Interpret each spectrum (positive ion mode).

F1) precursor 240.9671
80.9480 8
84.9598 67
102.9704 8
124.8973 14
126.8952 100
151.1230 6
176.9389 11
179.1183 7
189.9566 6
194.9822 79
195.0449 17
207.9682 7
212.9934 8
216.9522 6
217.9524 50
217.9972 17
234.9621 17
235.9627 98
Likely inorganic or metal-containing ion. Estimated probability 0.80. Retention time: 0.6 min.

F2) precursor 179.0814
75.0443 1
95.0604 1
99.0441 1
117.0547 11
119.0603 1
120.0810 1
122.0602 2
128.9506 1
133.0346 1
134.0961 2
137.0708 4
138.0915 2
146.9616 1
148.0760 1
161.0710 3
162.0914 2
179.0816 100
Ion formula probably C9H11N2O2+. Retention time: 0.7 min.

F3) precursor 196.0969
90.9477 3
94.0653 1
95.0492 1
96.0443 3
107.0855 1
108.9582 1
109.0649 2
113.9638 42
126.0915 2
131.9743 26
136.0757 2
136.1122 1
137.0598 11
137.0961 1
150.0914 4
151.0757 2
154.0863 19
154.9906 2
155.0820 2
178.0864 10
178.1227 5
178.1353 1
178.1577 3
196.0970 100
Likely formula C10H13NO3 ([M+H]+, ion C10H14NO3+). Retention time: 2.7 min.

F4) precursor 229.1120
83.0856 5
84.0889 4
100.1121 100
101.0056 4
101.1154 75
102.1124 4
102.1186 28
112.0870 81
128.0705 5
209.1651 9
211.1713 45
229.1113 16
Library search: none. No confident formula. By mass alone: 112.0870 C5H10N3+, 100.1121 C6H14N+. Retention time: 2.9 min.

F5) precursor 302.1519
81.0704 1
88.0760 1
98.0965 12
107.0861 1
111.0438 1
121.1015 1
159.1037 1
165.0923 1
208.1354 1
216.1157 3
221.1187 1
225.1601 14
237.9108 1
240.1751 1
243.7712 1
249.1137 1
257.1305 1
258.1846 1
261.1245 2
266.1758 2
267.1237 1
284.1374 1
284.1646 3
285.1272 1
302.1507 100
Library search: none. No confident formula. Mass differences fit HCl to 266.1758. By mass alone: 111.0438 C6H7O2+, 107.0861 C8H11+, 98.0965 C6H12N+, 88.0760 C4H10NO+. Retention time: 3.1 min.

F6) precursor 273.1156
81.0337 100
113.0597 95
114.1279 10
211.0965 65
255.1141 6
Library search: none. Ranked ion formulas (unconfirmed): C13H21O4S+ (score 0.63, explains 88%). If right, neutral C13H20O4S, [M+H]+. Under C13H21O4S+: peaks explained: 211.0965 C11H15O4+, 113.0597 C6H9O2+, 81.0337 C5H5O+. Retention time: 4.1 min.

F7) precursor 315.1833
81.0699 3 C6H9+
91.0543 3 C7H7+
93.0699 9 C7H9+
95.0491 3 C6H7O+
95.0853 7 C7H11+
100.0758 3 C5H10NO+
105.0698 3 C8H9+
107.0853 4 C8H11+
109.0650 4 C7H9O+
119.0857 4 C9H11+
121.1015 3 C9H13+
123.0804 3 C8H11O+
130.0421 4 C6H9ClN+
131.0854 3 C10H11+
133.1014 3 C10H13+
143.0858 3 C11H11+
145.1012 4 C11H13+
157.1014 3 C12H13+
159.1168 3 C12H15+
185.1323 5 C14H17+
202.1592 4 C14H20N+
220.1697 4 C14H22NO+
238.1350 3 C14H21ClN+
261.1972 5 C16H25N2O+
279.2064 10 C16H27N2O2+
280.1244 3
297.1745 18
315.1827 100 C16H28ClN2O2+ precursor
Ion formula probably C16H28ClN2O2+. Estimated probability 0.58. Retention time: 4.8 min.

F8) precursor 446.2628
81.0697 1
91.0540 1
93.0698 2 C7H9+
95.0490 1
95.0854 1
107.0853 1
126.0520 2 C4H9NNaO2+
218.1146 3
251.1370 6 C11H20N2NaO3+
317.2189 2
343.1977 5
361.2099 42 C18H30N2NaO4+
374.2417 11 C19H33N3NaO3+
446.2603 100 C22H37N3NaO5+ precursor
Ion formula probably C22H37N3NaO5+. Estimated probability 0.65. Retention time: 5.7 min.

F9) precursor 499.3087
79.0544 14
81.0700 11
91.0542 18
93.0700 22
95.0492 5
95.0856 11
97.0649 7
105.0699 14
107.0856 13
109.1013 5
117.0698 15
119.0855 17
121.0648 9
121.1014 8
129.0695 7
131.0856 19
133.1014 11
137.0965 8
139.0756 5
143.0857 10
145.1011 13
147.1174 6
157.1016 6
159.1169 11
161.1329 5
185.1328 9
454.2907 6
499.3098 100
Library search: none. Ranked ion formulas (unconfirmed): C27H47O6S+ (score 0.86, explains 100%). Under C27H47O6S+: main product ions: 185.1328 C14H17+, 161.1329 C12H17+, 159.1169 C12H15+, 157.1016 C12H13+, 147.1174 C11H15+, 145.1011 C11H13+, 143.0857 C11H11+, 139.0756 C8H11O2+, 137.0965 C9H13O+, 133.1014 C10H13+, 131.0856 C10H11+, 129.0695 C10H9+, 121.1014 C9H13+, 121.0648 C8H9O+, 119.0855 C9H11+, 117.0698 C9H9+, 109.1013 C8H13+, 107.0856 C8H11+, 105.0699 C8H9+, 97.0649 C6H9O+, 95.0856 C7H11+, 95.0492 C6H7O+, 93.0700 C7H9+, 91.0542 C7H7+, 81.0700 C6H9+, 79.0544 C6H7+. Retention time: 5.7 min.

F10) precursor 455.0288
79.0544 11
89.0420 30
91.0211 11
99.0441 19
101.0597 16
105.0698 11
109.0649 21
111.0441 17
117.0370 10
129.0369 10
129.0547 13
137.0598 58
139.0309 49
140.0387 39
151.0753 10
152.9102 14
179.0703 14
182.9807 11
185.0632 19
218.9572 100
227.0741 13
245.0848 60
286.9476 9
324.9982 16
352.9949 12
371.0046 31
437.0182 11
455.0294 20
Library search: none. No confident formula. Mass differences fit H2O to 437.0182. By mass alone: 137.0598 C8H9O2+, 129.0547 C6H9O3+, 111.0441 C6H7O2+, 109.0649 C7H9O+, 105.0698 C8H9+, 101.0597 C5H9O2+, 99.0441 C5H7O2+, 79.0544 C6H7+. Retention time: 6.0 min.

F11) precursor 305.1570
93.0701 8 C7H9+
107.0856 5 C8H11+
109.0650 10 C7H9O+
121.0649 13 C8H9O+
123.0806 6 C8H11O+
135.0805 17 C9H11O+
145.0649 6 C10H9O+
147.0805 12 C10H11O+
159.0806 16 C11H11O+
159.1170 7 C12H15+
161.0962 5 C11H13O+
171.0807 12 C12H11O+
171.1169 7 C13H15+
173.0962 6 C12H13O+
187.1118 7 C13H15O+
199.1118 41 C14H15O+
199.1475 5 C15H19+
201.1274 6 C14H17O+
213.1275 6 C15H17O+
215.1069 32 C14H15O2+
225.1281 12 C16H17O+
241.1589 7 C17H21O+
243.1382 100 C16H19O2+
245.1535 7 C16H21O2+
247.1331 5
259.1694 6 C17H23O2+
269.1534 7 C18H21O2+
287.1644 19
Ion formula probably C18H25O2S+. Estimated probability 0.59. Retention time: 6.5 min.
Possible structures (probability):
CC12CCC3C(C(S)CC4=CC(=O)C=CC43C)C1COC2 as [M+H]+ (0.07)
CC12CCC3C(CC(S)C4=CC(=O)C=CC43C)C1COC2 as [M+H]+ (0.06)
C[S+](C)CCOC(=O)C(c1ccccc1)C1C=CCCC1 as [M]+ (0.05)
none of these (0.82)

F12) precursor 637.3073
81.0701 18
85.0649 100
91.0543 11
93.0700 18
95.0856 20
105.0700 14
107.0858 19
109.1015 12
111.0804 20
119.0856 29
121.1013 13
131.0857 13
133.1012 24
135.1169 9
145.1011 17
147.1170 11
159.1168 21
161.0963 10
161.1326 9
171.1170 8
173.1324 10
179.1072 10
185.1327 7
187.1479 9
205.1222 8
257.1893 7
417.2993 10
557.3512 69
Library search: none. No confident formula. Mass differences fit SO3 to 557.3512. By mass alone: 173.1324 C13H17+, 171.1170 C13H15+, 161.1326 C12H17+, 159.1168 C12H15+, 147.1170 C11H15+, 145.1011 C11H13+, 135.1169 C10H15+, 133.1012 C10H13+, 131.0857 C10H11+, 121.1013 C9H13+, 119.0856 C9H11+, 111.0804 C7H11O+, 109.1015 C8H13+, 107.0858 C8H11+, 105.0700 C8H9+, 95.0856 C7H11+, 93.0700 C7H9+, 91.0543 C7H7+, 85.0649 C5H9O+, 81.0701 C6H9+. Retention time: 6.6 min.

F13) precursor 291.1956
93.0701 16 C7H9+
95.0856 18 C7H11+
107.0855 18 C8H11+
119.0859 23 C9H11+
121.1016 16 C9H13+
124.0759 100
127.0758 18 C7H11O2+
131.0857 17 C10H11+
135.0800 17 C9H11O+
145.1015 31 C11H13+
147.1169 19 C11H15+
157.1015 23 C12H13+
159.1170 30 C12H15+
171.1170 30 C13H15+
173.0958 21 C12H13O+
173.1319 17 C13H17+
185.1326 22 C14H17+
189.1280 18 C13H17O+
213.1277 17 C15H17O+
215.1434 18 C15H19O+
227.1433 20 C16H19O+
229.1594 37 C16H21O+
231.1374 22 C15H19O2+
245.1531 24 C16H21O2+
255.1736 19 C18H23O+
273.1495 42
273.1852 64 C18H25O2+
291.1957 93 C18H27O3+ precursor
Composition C18H27O3+; not identified further. Estimated probability 1.00. Retention time: 6.8 min.

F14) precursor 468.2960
93.0698 4 C7H9+
98.0967 6 C6H12N+
105.0700 3
109.0650 3
123.0805 3
133.1012 4
147.1169 3
151.0755 3
206.1541 4 C13H20NO+
369.2082 3
414.2656 9
415.2121 3
432.2748 97 C25H38NO5+
450.2834 75
468.2965 100 C25H42NO7+ precursor
Likely formula C25H41NO7 ([M+H]+, ion C25H42NO7+). Estimated probability 0.86. Retention time: 6.9 min.

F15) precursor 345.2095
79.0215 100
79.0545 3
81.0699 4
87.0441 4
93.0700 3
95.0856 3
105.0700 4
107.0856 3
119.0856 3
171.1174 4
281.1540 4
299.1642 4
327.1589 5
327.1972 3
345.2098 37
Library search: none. Ranked ion formulas (unconfirmed): C18H33O4S+ (score 0.44, explains 82%). Retention time: 7.4 min.

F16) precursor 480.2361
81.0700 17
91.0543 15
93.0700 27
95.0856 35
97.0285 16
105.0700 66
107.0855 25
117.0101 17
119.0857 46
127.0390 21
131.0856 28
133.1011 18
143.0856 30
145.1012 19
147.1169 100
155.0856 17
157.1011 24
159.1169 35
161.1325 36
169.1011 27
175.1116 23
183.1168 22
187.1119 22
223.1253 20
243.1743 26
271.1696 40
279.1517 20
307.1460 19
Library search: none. Ranked ion formulas (unconfirmed): C21H39NO9P+ (score 0.46, explains 96%). By mass alone: 169.1011 C13H13+, 161.1325 C12H17+, 159.1169 C12H15+, 157.1011 C12H13+, 155.0856 C12H11+, 147.1169 C11H15+, 145.1012 C11H13+, 143.0856 C11H11+, 133.1011 C10H13+, 131.0856 C10H11+, 127.0390 C6H7O3+, 119.0857 C9H11+, 107.0855 C8H11+, 105.0700 C8H9+, 97.0285 C5H5O2+, 95.0856 C7H11+, 93.0700 C7H9+, 91.0543 C7H7+, 81.0700 C6H9+. Possible markers: 91.0543 (benzyl or tropylium). Retention time: 7.5 min.

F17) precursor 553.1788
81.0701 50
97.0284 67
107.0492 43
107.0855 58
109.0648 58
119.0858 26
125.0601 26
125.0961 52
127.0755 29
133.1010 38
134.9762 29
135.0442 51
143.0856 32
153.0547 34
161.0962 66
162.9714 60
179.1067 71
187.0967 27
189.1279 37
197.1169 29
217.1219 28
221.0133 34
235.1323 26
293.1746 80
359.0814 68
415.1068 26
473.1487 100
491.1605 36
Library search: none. No confident formula. By mass alone: 153.0547 C8H9O3+, 143.0856 C11H11+, 133.1010 C10H13+, 127.0755 C7H11O2+, 125.0961 C8H13O+, 125.0601 C7H9O2+, 119.0858 C9H11+, 109.0648 C7H9O+, 107.0855 C8H11+, 107.0492 C7H7O+, 97.0284 C5H5O2+, 81.0701 C6H9+. Retention time: 7.5 min.

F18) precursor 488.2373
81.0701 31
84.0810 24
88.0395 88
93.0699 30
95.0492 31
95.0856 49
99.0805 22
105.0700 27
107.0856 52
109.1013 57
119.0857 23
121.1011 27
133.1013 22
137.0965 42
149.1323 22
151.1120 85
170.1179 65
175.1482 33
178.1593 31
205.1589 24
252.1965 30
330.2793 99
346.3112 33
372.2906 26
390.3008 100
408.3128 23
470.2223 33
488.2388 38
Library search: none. No confident formula. By mass alone: 170.1179 C9H16NO2+, 151.1120 C10H15O+, 149.1323 C11H17+, 137.0965 C9H13O+, 133.1013 C10H13+, 121.1011 C9H13+, 119.0857 C9H11+, 109.1013 C8H13+, 107.0856 C8H11+, 105.0700 C8H9+, 99.0805 C6H11O+, 95.0856 C7H11+, 95.0492 C6H7O+, 93.0699 C7H9+, 88.0395 C3H6NO2+, 84.0810 C5H10N+, 81.0701 C6H9+. Possible markers: 84.0810 (lysine or pipecolate immonium). Retention time: 8.0 min.

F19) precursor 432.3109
81.0703 5 C6H9+
91.0543 3 C7H7+
93.0701 5 C7H9+
95.0856 4 C7H11+
97.0651 4 C6H9O+
105.0701 5 C8H9+
107.0858 6 C8H11+
109.0650 3 C7H9O+
109.1009 7 C8H13+
119.0859 6 C9H11+
121.1013 5 C9H13+
133.1012 4 C10H13+
140.0708 5 C7H10NO2+
145.1012 4 C11H13+
147.0805 4 C10H11O+
147.1173 3 C11H15+
149.0959 3 C10H13O+
159.1170 4 C12H15+
161.0968 3 C11H13O+
200.1432 9 C14H18N+
230.1182 6 C14H16NO2+
258.1502 3
330.1394 4
388.3210 3 C25H42NO2+
397.2019 4
414.2303 17
414.2989 8
432.3115 100 C26H42NO4+ precursor
Composition C26H42NO4+; not identified further. Estimated probability 1.00. Retention time: 8.2 min.

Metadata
Source given for the study: environmental samples
Instrument: Q Exactive
Preparation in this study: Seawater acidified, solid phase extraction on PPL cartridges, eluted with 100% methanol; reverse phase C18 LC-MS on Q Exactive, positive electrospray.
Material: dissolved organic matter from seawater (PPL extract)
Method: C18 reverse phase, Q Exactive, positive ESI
Extract: solid phase extraction (PPL), methanol
Dataset: Lab ETNP 2017 and 2018
Tags: DOM, marine metabolomes
